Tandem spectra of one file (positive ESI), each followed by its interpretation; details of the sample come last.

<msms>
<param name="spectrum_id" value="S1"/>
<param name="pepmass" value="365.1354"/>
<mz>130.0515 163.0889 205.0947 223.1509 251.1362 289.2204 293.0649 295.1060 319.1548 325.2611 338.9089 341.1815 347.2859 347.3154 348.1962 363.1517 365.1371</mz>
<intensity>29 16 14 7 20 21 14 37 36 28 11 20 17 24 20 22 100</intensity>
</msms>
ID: Best ion formula, uncertain: C20H22NaO5+. This ion alone may not settle the call. Much of the strong signal is not assigned to this ion. RT = 1.1 min

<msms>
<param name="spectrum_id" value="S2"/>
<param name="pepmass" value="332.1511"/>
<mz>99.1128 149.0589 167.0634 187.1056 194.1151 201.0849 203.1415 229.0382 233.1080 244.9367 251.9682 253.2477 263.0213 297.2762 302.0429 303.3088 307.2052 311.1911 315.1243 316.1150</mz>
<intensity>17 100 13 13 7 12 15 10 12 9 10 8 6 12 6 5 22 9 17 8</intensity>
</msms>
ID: Best ion formula, uncertain: C18H22NO5+. A better scan would help confirm this. RT = 1.2 min.
Peak assignments: 316.1150 = C17H18NO5+ (CH4 lost) | 315.1243 = C18H19O5+ (NH3 lost) | 203.1415 = C14H19O+ | 149.0589 = C9H9O2+
Chance of each structure for C18H18O5 [M+NH4]+: Diethylene glycol dibenzoate, O=C(OCCOCCOC(=O)c1ccccc1)c1ccccc1, p=0.29 | none of these, p=0.71

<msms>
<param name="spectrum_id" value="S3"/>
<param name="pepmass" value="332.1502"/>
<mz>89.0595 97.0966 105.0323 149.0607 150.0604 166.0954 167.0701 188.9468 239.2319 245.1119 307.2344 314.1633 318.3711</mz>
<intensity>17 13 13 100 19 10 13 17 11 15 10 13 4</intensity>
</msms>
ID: Ion formula C18H22NO5+; adduct and structure open. A better scan would help confirm this. RT = 1.2 min.
Peak assignments: 167.0701 = C9H11O3+ | 149.0607 = C9H9O2+ | 105.0323 = C7H5O+

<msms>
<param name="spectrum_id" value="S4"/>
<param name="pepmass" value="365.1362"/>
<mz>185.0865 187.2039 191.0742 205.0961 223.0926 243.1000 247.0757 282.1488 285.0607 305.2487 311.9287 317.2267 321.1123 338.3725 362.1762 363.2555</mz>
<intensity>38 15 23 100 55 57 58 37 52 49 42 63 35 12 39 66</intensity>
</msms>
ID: Best ion formula, uncertain: C20H22NaO5+. This ion alone may not settle the call. RT = 1.2 min

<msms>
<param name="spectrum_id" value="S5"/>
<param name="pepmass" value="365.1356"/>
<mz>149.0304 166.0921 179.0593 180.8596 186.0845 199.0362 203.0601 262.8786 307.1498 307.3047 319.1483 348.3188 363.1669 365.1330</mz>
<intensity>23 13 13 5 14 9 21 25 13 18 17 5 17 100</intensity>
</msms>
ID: Ion formula C20H22NaO5+; adduct and structure open. This ion alone may not settle the call. Much of the strong signal is not assigned to this ion. RT = 1.2 min

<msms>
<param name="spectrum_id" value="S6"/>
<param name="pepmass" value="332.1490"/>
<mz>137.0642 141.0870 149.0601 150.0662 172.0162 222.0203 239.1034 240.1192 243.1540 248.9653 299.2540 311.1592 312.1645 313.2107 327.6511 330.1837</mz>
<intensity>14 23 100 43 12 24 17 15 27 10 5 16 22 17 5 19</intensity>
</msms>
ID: Best ion formula, uncertain: C18H22NO5+. Much of the strong signal is not assigned to this ion. RT = 1.3 min

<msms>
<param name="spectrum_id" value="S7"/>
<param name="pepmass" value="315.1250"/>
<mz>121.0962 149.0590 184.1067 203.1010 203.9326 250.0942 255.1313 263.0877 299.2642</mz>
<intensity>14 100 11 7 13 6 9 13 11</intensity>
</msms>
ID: Likely Diethylene glycol dibenzoate, O=C(OCCOCCOC(=O)c1ccccc1)c1ccccc1 (C18H18O5, [M+H]+). A better scan would help confirm this. RT = 1.3 min.
Peak assignments: 149.0590 = C9H9O2+
Chance of each structure for C18H18O5 [M+H]+: Diethylene glycol dibenzoate, O=C(OCCOCCOC(=O)c1ccccc1)c1ccccc1, p=0.70 | none of these, p=0.30

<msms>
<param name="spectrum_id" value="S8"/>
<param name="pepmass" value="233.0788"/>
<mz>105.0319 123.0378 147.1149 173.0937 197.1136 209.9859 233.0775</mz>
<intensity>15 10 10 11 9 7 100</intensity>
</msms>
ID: Best ion formula, uncertain: C11H14NaO4+. A better scan would help confirm this. RT = 1.4 min

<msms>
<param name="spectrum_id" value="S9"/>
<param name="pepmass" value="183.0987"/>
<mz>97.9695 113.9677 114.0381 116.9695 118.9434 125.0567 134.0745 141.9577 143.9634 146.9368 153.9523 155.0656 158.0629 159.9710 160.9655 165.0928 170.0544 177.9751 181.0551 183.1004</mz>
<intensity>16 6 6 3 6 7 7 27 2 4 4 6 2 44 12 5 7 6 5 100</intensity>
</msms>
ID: Reads as inorganic or metal-containing ion. A better scan would help confirm this. RT = 1.4 min

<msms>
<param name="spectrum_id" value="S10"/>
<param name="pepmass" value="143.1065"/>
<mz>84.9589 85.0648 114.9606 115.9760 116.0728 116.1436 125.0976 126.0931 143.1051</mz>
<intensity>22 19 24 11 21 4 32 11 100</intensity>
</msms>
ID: C8H15O2+; most likely C8H14O2 as [M+H]+. No structure assigned. RT = 1.4 min

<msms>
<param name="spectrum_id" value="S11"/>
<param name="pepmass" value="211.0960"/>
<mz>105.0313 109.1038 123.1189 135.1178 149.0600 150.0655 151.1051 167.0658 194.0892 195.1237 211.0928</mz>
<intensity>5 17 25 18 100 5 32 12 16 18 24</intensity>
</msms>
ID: Tentatively 2-(2-Hydroxyethoxy)ethyl benzoate, O=C(OCCOCCO)c1ccccc1 (C11H14O4, [M+H]+). RT = 1.4 min

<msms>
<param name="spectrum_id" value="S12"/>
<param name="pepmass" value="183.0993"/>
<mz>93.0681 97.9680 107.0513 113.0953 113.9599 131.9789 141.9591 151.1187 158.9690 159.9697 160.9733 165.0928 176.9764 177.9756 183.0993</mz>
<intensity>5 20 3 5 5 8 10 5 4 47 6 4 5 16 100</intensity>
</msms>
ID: Reads as inorganic or metal-containing ion. RT = 1.4 min

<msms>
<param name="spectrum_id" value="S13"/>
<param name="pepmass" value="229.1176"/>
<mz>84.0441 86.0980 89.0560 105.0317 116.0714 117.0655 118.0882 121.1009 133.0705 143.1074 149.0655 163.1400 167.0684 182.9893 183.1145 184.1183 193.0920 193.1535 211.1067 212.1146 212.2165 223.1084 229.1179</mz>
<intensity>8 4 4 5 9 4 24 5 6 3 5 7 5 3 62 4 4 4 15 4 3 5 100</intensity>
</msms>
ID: Best ion formula, uncertain: C10H17N2O4+. A better scan would help confirm this. RT = 1.5 min

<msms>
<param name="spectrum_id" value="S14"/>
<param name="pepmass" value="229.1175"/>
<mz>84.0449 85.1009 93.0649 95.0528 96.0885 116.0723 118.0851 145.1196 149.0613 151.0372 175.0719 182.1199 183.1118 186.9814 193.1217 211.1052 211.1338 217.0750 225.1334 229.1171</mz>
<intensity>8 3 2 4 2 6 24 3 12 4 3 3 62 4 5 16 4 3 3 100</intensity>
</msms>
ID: C10H17N2O4+; most likely C10H16N2O4 as [M+H]+. No structure assigned. Class: Carboxylic acids and derivatives. A better scan would help confirm this. RT = 1.5 min.
Peak assignments: 229.1171 = C10H17N2O4+ (precursor) | 183.1118 = C9H15N2O2+ (CH2O2 lost) | 175.0719 = C6H11N2O4+ (C4H6 lost) | 118.0851 = C5H12NO2+ | 85.1009 = C6H13+ | 84.0449 = C4H6NO+
Chance of each structure for C10H16N2O4 [M+H]+: Pyroglutamylvaline, CC(C)C(NC(=O)C1CCC(=O)N1)C(=O)O, p=0.28 | 3-(3,6-dioxo-5-propan-2-ylpiperazin-2-yl)propanoic acid, CC(C)C1NC(=O)C(CCC(=O)O)NC1=O, p=0.10 | none of these, p=0.62

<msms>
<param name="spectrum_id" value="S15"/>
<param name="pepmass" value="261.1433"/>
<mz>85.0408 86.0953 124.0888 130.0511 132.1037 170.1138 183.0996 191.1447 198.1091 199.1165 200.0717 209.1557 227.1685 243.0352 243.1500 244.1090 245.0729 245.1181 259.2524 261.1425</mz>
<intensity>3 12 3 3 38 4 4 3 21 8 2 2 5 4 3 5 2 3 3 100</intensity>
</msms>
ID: Ion formula C11H21N2O5+; adduct and structure open. A better scan would help confirm this. RT = 1.5 min

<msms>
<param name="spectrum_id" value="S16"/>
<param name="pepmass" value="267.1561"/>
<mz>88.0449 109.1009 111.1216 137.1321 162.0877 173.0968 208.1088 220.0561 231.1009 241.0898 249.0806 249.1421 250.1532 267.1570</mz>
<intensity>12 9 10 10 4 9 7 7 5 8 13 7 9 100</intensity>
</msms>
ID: Best ion formula, uncertain: C15H23O4+. A better scan would help confirm this. RT = 1.6 min

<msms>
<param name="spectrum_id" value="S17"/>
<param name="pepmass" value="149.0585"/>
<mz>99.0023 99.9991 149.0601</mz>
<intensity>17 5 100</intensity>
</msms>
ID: Best ion formula, uncertain: C9H9O2+. A better scan would help confirm this. RT = 1.6 min

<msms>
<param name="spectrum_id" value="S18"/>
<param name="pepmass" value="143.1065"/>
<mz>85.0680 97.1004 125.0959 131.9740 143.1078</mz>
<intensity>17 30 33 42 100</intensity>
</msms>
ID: C8H15O2+; most likely C8H14O2 as [M+H]+. No structure assigned. RT = 1.6 min.
Peak assignments: 143.1078 = C8H15O2+ (precursor) | 125.0959 = C8H13O+ (H2O lost) | 97.1004 = C7H13+ (CH2O2 lost)
Chance of each structure for C8H14O2 [M+H]+: gamma-Octanolactone, CCCCC1CCC(=O)O1, p=0.04 | 6-Methylheptan-2,4-dione, CC(=O)CC(=O)CC(C)C, p=0.04 | none of these, p=0.92

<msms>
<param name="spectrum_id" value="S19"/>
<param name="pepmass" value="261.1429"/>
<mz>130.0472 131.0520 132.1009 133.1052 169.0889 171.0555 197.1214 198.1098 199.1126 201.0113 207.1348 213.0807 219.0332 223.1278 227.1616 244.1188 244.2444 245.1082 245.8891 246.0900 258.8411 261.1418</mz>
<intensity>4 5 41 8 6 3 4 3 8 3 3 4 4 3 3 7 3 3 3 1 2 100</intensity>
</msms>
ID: Best ion formula, uncertain: C11H21N2O5+. Class: Carboxylic acids and derivatives. RT = 1.6 min.
Peak assignments: 261.1418 = C11H21N2O5+ (precursor) | 244.1188 = C11H18NO5+ (NH3 lost) | 223.1278 = C8H19N2O5+ (C3H2 lost) | 207.1348 = C8H19N2O4+ (C3H2O lost) | 132.1009 = C6H14NO2+
Chance of each structure for C11H20N2O5 [M+H]+: 2-[[(4S)-4-amino-4-carboxybutanoyl]amino]hexanoic acid, CCCCC(NC(=O)CCC(N)C(=O)O)C(=O)O, p=0.24 | gamma-Glu-Ile, CCC(C)C(NC(=O)CCC(N)C(=O)O)C(=O)O, p=0.06 | gamma-Glutamylleucine, CC(C)CC(NC(=O)CCC(N)C(=O)O)C(=O)O, p=0.05 | none of these, p=0.65

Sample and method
Organism: Homo sapiens
Instrument: maXis
Preparation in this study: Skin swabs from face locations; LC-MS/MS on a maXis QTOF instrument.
Run details: material: facial skin swab; treatment: no cleanser (washout, water only); time: end of washout, week 4
Title: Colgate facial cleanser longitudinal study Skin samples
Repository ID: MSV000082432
